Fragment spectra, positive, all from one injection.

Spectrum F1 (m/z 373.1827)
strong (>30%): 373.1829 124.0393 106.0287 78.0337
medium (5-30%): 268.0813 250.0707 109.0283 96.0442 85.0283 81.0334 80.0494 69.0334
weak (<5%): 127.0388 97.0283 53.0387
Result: Small ions: 124.0393 C6H6NO2+, 109.0283 C6H5O2+, 96.0442 C5H6NO+, 85.0283 C4H5O2+, 81.0334 C5H5O+, 80.0494 C5H6N+, 78.0337 C5H4N+, 69.0334 C4H5O+. RT = 3.5 min Collision energy 60.

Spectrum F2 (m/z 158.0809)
strong (>30%): 84.0443 [C4H6NO+ (loss of C3H6O2)]
medium (5-30%): 158.0813 [C7H12NO3+ (precursor)] 84.9596 70.0650 [C4H8N+ (loss of C3H4O3)] 56.9648 56.0495 [C3H6N+]
weak (<5%): 130.9819 102.9701
Result: Ion C7H12NO3+, likely [M+H]+ of C7H11NO3; structure open. RT = 3.5 min Collision energy 60.

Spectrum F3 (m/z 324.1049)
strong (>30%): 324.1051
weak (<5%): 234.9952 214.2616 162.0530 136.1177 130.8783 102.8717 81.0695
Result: Composition C13H19NNaO7+; not identified further. Another ion of the same compound would help confirm this. RT = 3.4 min Collision energy 60.

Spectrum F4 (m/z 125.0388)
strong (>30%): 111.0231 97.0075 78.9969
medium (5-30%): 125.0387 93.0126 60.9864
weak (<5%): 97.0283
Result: Reads as aluminium adduct ion (AlC2H10O4+). RT = 3.4 min Collision energy 60.

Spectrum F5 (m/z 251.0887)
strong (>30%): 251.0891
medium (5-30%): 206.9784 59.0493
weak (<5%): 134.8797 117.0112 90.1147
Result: Composition C11H16NaO5+; not identified further. Another ion of the same compound would help confirm this. RT = 3.4 min Collision energy 60.

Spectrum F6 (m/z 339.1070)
strong (>30%): 147.0439 [C9H7O2+] 119.0491 [C8H7O+] 91.0541 [C7H7+]
medium (5-30%): 65.0385 [C5H5+]
weak (<5%): 148.0473
Result: Tentatively 4-P-Coumaroylquinic acid, O=C(C=Cc1ccc(O)cc1)OC1C(O)CC(O)(C(=O)O)CC1O or a related isomer (C16H18O8, [M+H]+). RT = 3.6 min Collision energy 60.
Structure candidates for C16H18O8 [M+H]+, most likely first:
O=C(C=Cc1ccc(O)cc1)OC1CC(O)(C(=O)O)CC(O)C1O (30%)
4-P-Coumaroylquinic acid, O=C(C=Cc1ccc(O)cc1)OC1C(O)CC(O)(C(=O)O)CC1O (12%)
something else (58%)

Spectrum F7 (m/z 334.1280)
strong (>30%): 172.0960 [C8H14NO3+] 154.0858 [C8H12NO2+] 139.0396 [C7H7O3+] 126.0911 [C7H12NO+] 123.0441 [C7H7O2+] 81.0698 [C6H9+] 65.0049
Result: Best ion formula, uncertain: C17H20NO6+. RT = 3.5 min Collision energy 60.

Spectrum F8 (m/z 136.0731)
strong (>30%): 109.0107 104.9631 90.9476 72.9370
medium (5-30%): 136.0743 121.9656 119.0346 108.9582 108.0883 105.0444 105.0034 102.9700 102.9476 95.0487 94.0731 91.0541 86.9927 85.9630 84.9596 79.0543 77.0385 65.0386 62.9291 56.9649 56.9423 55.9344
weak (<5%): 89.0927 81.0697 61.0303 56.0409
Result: Composition C6H11NNaO+; not identified further. Another ion of the same compound would help confirm this. RT = 3.5 min Collision energy 60.

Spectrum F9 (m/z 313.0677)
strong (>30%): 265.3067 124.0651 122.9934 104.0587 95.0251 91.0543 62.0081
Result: Composition C15H14NaO6+; not identified further. Another ion of the same compound would help confirm this. RT = 3.5 min Collision energy 60.

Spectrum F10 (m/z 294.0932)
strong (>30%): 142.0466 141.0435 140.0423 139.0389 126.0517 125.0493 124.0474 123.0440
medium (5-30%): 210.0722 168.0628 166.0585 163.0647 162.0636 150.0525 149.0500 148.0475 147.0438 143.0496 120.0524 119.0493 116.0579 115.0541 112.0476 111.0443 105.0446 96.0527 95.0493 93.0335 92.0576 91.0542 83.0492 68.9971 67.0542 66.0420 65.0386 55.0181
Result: Small ions: 139.0389 C7H7O3+, 123.0440 C7H7O2+, 115.0541 C9H7+, 111.0443 C6H7O2+, 95.0493 C6H7O+, 93.0335 C6H5O+, 91.0542 C7H7+, 83.0492 C5H7O+, 67.0542 C5H7+, 65.0386 C5H5+, 55.0181 C3H3O+. RT = 3.6 min Collision energy 60.

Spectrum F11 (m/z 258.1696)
strong (>30%): 141.4488 131.0847 [C10H11+] 119.0857 [C9H11+] 79.0539 [C6H7+] 74.7114 50.4336
Result: Composition C13H24NO4+; not identified further. RT = 3.5 min Collision energy 60.

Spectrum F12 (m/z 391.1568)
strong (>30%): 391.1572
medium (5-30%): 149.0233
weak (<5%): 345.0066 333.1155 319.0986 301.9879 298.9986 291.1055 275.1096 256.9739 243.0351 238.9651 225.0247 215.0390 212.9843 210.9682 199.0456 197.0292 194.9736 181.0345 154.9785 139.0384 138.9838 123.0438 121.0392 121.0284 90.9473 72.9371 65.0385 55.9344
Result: Small ions: 139.0384 C7H7O3+, 123.0438 C7H7O2+, 121.0392 C6H5N2O+, 65.0385 C5H5+. RT = 3.5 min Collision energy 60.

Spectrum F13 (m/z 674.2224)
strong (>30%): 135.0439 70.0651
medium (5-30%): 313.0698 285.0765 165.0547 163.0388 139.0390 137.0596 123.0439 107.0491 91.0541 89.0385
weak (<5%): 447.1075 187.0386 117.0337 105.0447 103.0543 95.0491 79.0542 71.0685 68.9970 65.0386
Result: Formula candidates: C36H36NO12+ 0.72. Under C36H36NO12+: fragment formulas: 313.0698 C17H13O6+, 187.0386 C11H7O3+, 165.0547 C9H9O3+, 163.0388 C9H7O3+, 139.0390 C7H7O3+, 137.0596 C8H9O2+, 135.0439 C8H7O2+, 123.0439 C7H7O2+, 107.0491 C7H7O+, 95.0491 C6H7O+, 91.0541 C7H7+, 89.0385 C7H5+, 70.0651 C4H8N+, 68.9970 C3HO2+. RT = 3.5 min Collision energy 60.

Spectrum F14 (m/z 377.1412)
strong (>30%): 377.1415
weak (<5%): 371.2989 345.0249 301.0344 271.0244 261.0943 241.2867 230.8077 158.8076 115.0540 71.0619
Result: Composition C14H26NaO10+; not identified further. A better scan would help confirm this. RT = 3.5 min Collision energy 60.

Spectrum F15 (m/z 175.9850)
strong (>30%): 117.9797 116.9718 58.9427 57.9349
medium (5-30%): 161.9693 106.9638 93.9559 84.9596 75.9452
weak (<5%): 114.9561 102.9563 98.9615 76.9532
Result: Reads as inorganic or metal-containing ion. RT = 3.4 min Collision energy 60.

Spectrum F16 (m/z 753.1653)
strong (>30%): 163.0396 [C9H7O3+] 139.0390 [C7H7O3+] 135.0446 [C8H7O2+] 123.0439 [C7H7O2+] 68.9974 [C3HO2+]
medium (5-30%): 431.0604 [C20H15O11+] 413.0505 [C20H13O10+] 409.0528 403.0691 269.0458 259.0602 [C14H11O5+] 257.0449 [C14H9O5+] 241.0508 231.0295 [C12H7O5+] 229.0503 [C13H9O4+] 227.0357 215.0350 203.0343 [C11H7O4+] 189.0194 187.0397 [C11H7O3+] 179.0345 [C9H7O4+] 153.0186 [C7H5O4+] 151.0399 147.0445 [C9H7O2+] 137.0238 [C7H5O3+] 133.0289 [C8H5O2+] 115.0544 [C9H7+] 111.0444 [C6H7O2+] 107.0494 [C7H7O+] 105.0449 105.0338 [C7H5O+] 95.0497 [C6H7O+] 89.0386 [C7H5+] 77.0388 [C6H5+] 65.0387 [C5H5+] 55.0182 [C3H3O+]
Result: Best ion formula, uncertain: C36H33O18+. RT = 3.4 min Collision energy 60.

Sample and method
Source: Quercus ilex
Instrument: Thermo Q Exactive Orbitrap
Study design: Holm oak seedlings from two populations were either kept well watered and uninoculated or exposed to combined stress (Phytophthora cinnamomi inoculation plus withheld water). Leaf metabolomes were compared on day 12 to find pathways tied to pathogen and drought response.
Time: day 12
Method: positive mode
Treatment: control (watered, not inoculated)
Material: leaf
This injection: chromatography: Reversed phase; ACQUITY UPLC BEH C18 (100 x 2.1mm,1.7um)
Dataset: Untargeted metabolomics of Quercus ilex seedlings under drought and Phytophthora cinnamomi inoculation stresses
